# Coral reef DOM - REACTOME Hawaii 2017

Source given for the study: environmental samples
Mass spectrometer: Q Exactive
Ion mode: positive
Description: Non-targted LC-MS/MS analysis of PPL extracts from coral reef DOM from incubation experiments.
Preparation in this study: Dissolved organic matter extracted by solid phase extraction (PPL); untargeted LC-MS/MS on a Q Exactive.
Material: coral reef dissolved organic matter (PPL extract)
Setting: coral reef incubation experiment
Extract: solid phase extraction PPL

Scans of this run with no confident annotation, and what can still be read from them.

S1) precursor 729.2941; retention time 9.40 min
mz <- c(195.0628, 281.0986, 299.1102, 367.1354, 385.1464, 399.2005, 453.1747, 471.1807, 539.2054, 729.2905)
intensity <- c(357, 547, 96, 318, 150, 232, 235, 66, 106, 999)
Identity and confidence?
Formula: undetermined. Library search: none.

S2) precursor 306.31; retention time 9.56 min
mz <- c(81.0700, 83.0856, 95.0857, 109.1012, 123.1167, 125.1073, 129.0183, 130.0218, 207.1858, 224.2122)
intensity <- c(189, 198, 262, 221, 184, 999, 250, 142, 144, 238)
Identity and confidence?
By mass alone: 95.0857 C7H11+, 83.0856 C6H11+, 81.0700 C6H9+. Formula: undetermined. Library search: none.

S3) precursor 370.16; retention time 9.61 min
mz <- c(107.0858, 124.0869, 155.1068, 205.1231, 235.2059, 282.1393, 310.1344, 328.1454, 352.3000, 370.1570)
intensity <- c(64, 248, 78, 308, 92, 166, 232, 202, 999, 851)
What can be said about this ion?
By mass alone: 155.1068 C9H15O2+, 124.0869 C6H10N3+, 107.0858 C8H11+. Formula: undetermined. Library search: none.

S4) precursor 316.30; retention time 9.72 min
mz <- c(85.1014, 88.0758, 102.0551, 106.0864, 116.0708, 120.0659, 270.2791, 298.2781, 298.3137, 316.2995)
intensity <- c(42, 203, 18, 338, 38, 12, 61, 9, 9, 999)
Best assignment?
By mass alone: 116.0708 C5H10NO2+, 106.0864 C4H12NO2+, 102.0551 C4H8NO2+, 88.0758 C4H10NO+, 85.1014 C6H13+. Formula: undetermined. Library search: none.

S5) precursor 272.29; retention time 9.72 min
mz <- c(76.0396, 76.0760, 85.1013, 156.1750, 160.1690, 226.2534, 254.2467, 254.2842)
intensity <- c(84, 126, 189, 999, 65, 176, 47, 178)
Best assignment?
Formula: undetermined. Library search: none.

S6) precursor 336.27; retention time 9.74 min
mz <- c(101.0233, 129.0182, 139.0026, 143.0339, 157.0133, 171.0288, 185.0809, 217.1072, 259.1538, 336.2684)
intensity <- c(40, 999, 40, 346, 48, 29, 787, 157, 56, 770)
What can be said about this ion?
By mass alone: 129.0182 C5H5O4+. Formula: undetermined. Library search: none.

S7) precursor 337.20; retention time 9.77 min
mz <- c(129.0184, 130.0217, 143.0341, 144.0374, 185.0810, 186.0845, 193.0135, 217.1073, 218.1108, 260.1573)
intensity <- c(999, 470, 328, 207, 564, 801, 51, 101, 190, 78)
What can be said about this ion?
By mass alone: 143.0341 C6H7O4+, 129.0184 C5H5O4+. Formula: undetermined. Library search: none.

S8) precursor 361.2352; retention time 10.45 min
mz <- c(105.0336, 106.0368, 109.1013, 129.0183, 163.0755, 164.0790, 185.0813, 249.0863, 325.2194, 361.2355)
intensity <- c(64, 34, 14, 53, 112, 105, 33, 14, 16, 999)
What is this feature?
By mass alone: 129.0183 C5H5O4+, 109.1013 C8H13+. Formula: undetermined. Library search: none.
